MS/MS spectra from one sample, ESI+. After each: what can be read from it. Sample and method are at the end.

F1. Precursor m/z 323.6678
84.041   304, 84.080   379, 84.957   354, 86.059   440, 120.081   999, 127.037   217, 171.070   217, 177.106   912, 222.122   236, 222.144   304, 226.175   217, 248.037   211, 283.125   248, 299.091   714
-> Fragments with one fitting formula: 86.059 C4H8NO+, 84.080 C5H10N+. Observed at 99 s.

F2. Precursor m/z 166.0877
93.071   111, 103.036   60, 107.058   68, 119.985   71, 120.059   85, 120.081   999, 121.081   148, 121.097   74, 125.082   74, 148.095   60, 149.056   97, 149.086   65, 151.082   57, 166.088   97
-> Unassigned. Observed at 475 s.

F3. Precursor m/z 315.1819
84.044   93 [C4H6NO+], 95.060   95 [C5H7N2+], 116.072   90, 129.103   84, 130.064   999 [C9H8N+ loss of C8H15N3O2], 151.085   106, 169.095   124 [C8H13N2O2+ loss of C9H10N2], 186.089   181 [C10H10N4+•], 203.143   86 [C14H19O+ loss of C3H4N4O], 229.117   150, 230.101   88, 298.155   618 [C17H20N3O2+ loss of NH3], 299.156   165, 315.180   743 [C17H23N4O2+ precursor]
-> Best ion formula, uncertain: C17H23N4O2+. Confidence 0.58. Observed at 47 s.

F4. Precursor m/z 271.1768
84.082   212 [C5H10N+ loss of C7H13N3O3], 86.096   999 [C5H12N+ loss of C7H11N3O3], 101.071   194 [C4H9N2O+ loss of C8H14N2O2], 110.073   142, 112.083   101, 127.086   451 [C6H11N2O+ loss of C6H12N2O2], 130.087   116 [C6H12NO2+ loss of C6H11N3O], 155.081   175 [C7H11N2O2+ loss of C5H12N2O], 157.108   212 [C6H13N4O+ loss of C6H10O2], 167.062   104, 175.122   209 [C11H15N2+ loss of CH8N2O3], 187.025   130, 228.105   145, 242.204   119
-> Likely formula C12H22N4O3 ([M+H]+, ion C12H23N4O3+). This scan alone may not settle the call. Confidence 0.83. Observed at 91 s.
Ranked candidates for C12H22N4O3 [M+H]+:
  CC(C)CC1NC(=O)C(CCCNC(N)=O)NC1=O, p=0.43
  not listed, p=0.57

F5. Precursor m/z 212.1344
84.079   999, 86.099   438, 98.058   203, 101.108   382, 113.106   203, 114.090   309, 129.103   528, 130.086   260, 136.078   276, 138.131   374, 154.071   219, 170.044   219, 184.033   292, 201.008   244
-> Fragments with one fitting formula: 113.106 C6H13N2+. Observed at 71 s.

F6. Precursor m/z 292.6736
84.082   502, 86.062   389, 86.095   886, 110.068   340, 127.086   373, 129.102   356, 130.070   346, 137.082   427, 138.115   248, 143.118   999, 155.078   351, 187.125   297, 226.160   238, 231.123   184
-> Fragments with one fitting formula: 86.095 C5H12N+, 84.082 C5H10N+. Observed at 47 s.

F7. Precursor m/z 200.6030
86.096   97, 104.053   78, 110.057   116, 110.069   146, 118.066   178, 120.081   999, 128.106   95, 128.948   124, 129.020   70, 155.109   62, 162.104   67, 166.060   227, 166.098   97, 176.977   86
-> Not annotated. Observed at 56 s.

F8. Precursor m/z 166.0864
103.054   154 [C8H7+ loss of CH5NO2], 107.049   50 [C7H7O+ loss of C2H5NO], 120.080   999, 121.084   147, 124.084   93, 131.049   66 [C9H7O+ loss of H2O + NH3]
-> [M+H]+ of C9H11NO2, probably Phenylalanine, NC(Cc1ccccc1)C(=O)O. Class: Carboxylic acids and derivatives. Confidence 0.72. Observed at 591 s.
Ranked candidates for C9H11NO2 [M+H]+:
  Phenylalanine, NC(Cc1ccccc1)C(=O)O, p=0.72
  not listed, p=0.28

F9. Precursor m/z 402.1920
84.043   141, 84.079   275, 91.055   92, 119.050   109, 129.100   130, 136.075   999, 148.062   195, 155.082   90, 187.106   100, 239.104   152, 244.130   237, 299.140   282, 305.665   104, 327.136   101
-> Fragments with one fitting formula: 91.055 C7H7+, 84.079 C5H10N+. Observed at 47 s.

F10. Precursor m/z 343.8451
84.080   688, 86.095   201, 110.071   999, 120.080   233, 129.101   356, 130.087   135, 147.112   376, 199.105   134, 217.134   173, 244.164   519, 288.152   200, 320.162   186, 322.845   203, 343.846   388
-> Fragments with one fitting formula: 86.095 C5H12N+, 84.080 C5H10N+. Observed at 46 s.

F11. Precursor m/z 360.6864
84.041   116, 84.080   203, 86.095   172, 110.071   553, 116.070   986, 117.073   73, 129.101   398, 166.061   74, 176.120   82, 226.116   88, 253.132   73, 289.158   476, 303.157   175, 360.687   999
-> Fragments with one fitting formula: 116.070 C5H10NO2+, 86.095 C5H12N+, 84.080 C5H10N+. Observed at 98 s.

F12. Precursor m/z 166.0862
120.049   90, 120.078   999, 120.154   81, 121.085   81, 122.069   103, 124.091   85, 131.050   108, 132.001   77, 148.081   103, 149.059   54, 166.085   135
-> Losses from the precursor: H2O + NH3 to 131.050. Observed at 412 s.

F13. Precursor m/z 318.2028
86.095   999 [C5H12N+], 106.045   165, 110.070   169 [C5H8N3+], 171.112   290 [C8H15N2O2+ loss of C6H13NO3], 173.127   427 [C8H17N2O2+ loss of C6H11NO3], 185.165   921 [C10H21N2O+ loss of C4H7NO4], 200.140   154, 201.122   321 [C9H17N2O3+ loss of C5H11NO2], 213.159   347 [C11H21N2O2+ loss of C3H7NO3], 215.140   635 [C10H19N2O3+ loss of C4H9NO2], 216.142   184, 219.133   176 [C9H19N2O4+ loss of C5H9NO], 229.122   147, 316.183   394
-> Best ion formula, uncertain: C14H28N3O5+. Confidence 0.58. Observed at 36 s.
Ranked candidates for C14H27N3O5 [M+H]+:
  Val-Leu-Ser, CC(C)CC(NC(=O)C(N)C(C)C)C(=O)NC(CO)C(=O)O, p=0.14
  Val-Ile-Ser, CCC(C)C(NC(=O)C(N)C(C)C)C(=O)NC(CO)C(=O)O, p=0.07
  Leu-Val-Ser, CC(C)CC(N)C(=O)NC(C(=O)NC(CO)C(=O)O)C(C)C, p=0.07
  not listed, p=0.72

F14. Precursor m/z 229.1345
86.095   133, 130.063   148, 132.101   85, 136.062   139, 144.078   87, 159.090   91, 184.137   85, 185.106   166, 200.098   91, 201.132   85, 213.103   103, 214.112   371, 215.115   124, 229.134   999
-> The ion is C14H17N2O+. This scan alone may not settle the call. Observed at 190 s.

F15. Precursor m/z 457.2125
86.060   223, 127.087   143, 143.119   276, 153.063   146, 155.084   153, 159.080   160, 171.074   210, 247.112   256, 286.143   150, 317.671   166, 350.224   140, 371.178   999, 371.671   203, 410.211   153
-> Fragments with one fitting formula: 86.060 C4H8NO+. Observed at 122 s.

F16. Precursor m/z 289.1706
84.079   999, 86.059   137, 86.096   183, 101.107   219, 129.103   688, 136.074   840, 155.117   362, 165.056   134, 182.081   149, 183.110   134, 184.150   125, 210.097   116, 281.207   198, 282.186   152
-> Fragments with one fitting formula: 101.107 C5H13N2+, 86.096 C5H12N+, 86.059 C4H8NO+, 84.079 C5H10N+. Observed at 92 s.

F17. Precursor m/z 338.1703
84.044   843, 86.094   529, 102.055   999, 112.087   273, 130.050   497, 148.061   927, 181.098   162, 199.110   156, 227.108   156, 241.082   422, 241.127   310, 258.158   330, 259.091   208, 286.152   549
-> Fragments with one fitting formula: 130.050 C5H8NO3+, 102.055 C4H8NO2+, 84.044 C4H6NO+. Ranked ion formulas (unconfirmed): C16H24N3O5+ (score 0.19, explains 75%). Observed at 38 s.

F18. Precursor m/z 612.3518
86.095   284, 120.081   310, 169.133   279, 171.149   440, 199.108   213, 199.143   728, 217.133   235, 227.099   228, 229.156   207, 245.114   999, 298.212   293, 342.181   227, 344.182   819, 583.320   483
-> Fragments with one fitting formula: 86.095 C5H12N+. Observed at 172 s.

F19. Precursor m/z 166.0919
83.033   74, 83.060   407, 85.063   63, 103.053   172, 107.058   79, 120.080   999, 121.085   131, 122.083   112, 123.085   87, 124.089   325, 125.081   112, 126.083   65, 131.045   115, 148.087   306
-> No annotation. Observed at 598 s.

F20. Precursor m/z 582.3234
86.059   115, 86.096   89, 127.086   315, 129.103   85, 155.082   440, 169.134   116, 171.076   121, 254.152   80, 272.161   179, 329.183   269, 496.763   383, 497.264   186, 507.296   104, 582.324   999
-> Fragments with one fitting formula: 169.134 C9H17N2O+, 129.103 C6H13N2O+, 86.096 C5H12N+, 86.059 C4H8NO+. Observed at 140 s.

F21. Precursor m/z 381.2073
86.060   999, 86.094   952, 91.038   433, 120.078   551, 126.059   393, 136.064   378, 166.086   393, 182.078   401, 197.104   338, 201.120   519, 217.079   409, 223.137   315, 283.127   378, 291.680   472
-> Fragments with one fitting formula: 91.038 C3H7O3+, 86.060 C4H8NO+. Observed at 78 s.

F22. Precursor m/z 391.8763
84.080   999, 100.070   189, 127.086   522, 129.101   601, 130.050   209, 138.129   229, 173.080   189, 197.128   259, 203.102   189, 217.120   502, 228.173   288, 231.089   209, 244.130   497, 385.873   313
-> Fragments with one fitting formula: 130.050 C5H8NO3+, 84.080 C5H10N+. Observed at 99 s.

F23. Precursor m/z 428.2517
84.081   140 [C5H10N+], 129.102   229 [C6H13N2O+], 155.082   214 [C7H11N2O2+], 169.133   295 [C9H17N2O+], 187.106   114, 197.129   147 [C10H17N2O2+], 254.153   234 [C17H20NO+ loss of C2H14N4O5], 325.219   180, 329.180   562 [C14H25N4O5+ loss of C5H9NO], 343.159   198 [C14H23N4O6+ loss of C5H11N], 353.222   150, 391.202   114, 393.199   158, 428.251   999 [C19H34N5O6+ precursor]
-> [M+H]+ of C19H33N5O6; a weak lead is CC(C)C(N)C(=O)N1CCCC1C(=O)NCC(=O)NC(C(=O)NCC(=O)O)C(C)C or something close to it. Confidence 0.68. Observed at 106 s.
Ranked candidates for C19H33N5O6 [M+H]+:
  CC(C)C(N)C(=O)N1CCCC1C(=O)NCC(=O)NC(C(=O)NCC(=O)O)C(C)C, p=0.68
  not listed, p=0.32

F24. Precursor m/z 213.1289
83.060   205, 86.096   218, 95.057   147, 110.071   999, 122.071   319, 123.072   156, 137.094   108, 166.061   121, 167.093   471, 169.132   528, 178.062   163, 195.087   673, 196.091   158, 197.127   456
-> No confident match or formula. Observed at 44 s.

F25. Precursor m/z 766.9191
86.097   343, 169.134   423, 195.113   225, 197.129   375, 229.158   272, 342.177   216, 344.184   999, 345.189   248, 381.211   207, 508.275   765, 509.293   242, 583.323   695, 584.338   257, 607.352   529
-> Fragments with one fitting formula: 169.134 C9H17N2O+, 86.097 C5H12N+. Observed at 183 s.

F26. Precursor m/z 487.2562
86.097   261 [C5H12N+], 116.071   188 [C5H10NO2+], 120.080   166, 167.092   67, 197.126   184, 215.145   75, 216.087   75 [C9H14NO5+], 218.131   68, 229.153   872 [C11H21N2O3+], 263.139   999 [C14H19N2O3+], 264.141   145, 326.213   72, 372.191   77 [C20H26N3O4+ loss of C5H9NO2], 453.908   78
-> Likely formula C25H34N4O6 ([M+H]+, ion C25H35N4O6+). This scan alone may not settle the call. Confidence 0.82. Observed at 173 s.
Ranked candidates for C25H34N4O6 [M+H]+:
  CC(C)CC(NC(=O)C(Cc1ccccc1)NC(=O)C1CCC(=O)N1)C(=O)N1CCCC1C(=O)O (in silico), p=0.07
  CCC(C)C(NC(=O)C(Cc1ccccc1)NC(=O)C1CCC(=O)N1)C(=O)N1CCCC1C(=O)O (in silico), p=0.04
  not listed, p=0.89

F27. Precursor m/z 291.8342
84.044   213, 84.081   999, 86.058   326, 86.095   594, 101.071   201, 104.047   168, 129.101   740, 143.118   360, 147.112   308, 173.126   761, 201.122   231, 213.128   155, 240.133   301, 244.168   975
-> Fragments with one fitting formula: 86.095 C5H12N+, 84.081 C5H10N+, 84.044 C4H6NO+. Observed at 36 s.

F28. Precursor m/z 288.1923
86.061   76 [C4H8NO+], 86.096   999 [C5H12N+], 110.074   110, 120.080   88, 129.101   91 [C6H13N2O+ loss of C7H13NO3], 175.107   317 [C7H15N2O3+ loss of C6H11NO], 183.150   76 [C10H19N2O+ loss of C3H7NO3], 185.165   726 [C10H21N2O+ loss of C3H5NO3], 186.160   74 [C9H20N3O+ loss of C4H6O3], 213.161   324, 214.154   75 [C10H20N3O2+ loss of C3H6O2], 215.140   137 [C10H19N2O3+ loss of C3H7NO], 227.086   71, 288.189   132 [C13H26N3O4+ precursor]
-> Best ion formula, uncertain: C13H26N3O4+. Confidence 0.63. Observed at 34 s.
Ranked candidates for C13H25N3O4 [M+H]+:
  Ile-Val-Gly, CCC(C)C(N)C(=O)NC(C(=O)NCC(=O)O)C(C)C, p=0.08
  CCC(C)C(NC(=O)C(CC(C)C)NC(N)=O)C(=O)O, p=0.07
  Val-Ile-Gly, CCC(C)C(NC(=O)C(N)C(C)C)C(=O)NCC(=O)O, p=0.06
  not listed, p=0.79

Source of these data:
Source given for the study: Homo sapiens
Acquired on: maXis
Method: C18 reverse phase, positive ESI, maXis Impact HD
Strain: Staphylococcus caprae C87
Medium: brain heart infusion broth
Setting: aerobic
Material: culture supernatant
Extract: SPE, 100% methanol elution
Project: HMP cultures full set
